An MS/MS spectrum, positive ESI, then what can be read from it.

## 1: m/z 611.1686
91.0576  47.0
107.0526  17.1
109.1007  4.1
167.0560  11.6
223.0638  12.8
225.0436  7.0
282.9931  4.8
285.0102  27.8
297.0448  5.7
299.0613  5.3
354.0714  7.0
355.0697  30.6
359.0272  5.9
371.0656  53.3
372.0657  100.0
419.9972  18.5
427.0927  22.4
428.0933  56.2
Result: Likely siloxane background ion. Confidence 0.95. Elutes at 11.5 min.

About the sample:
Source given for the study: Coral reef
Study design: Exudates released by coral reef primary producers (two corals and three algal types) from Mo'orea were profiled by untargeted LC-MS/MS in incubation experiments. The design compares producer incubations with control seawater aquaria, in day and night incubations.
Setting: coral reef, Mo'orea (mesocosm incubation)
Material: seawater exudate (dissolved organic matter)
Data set: IIN - Coral Reef Metabolites Moorea
MassIVE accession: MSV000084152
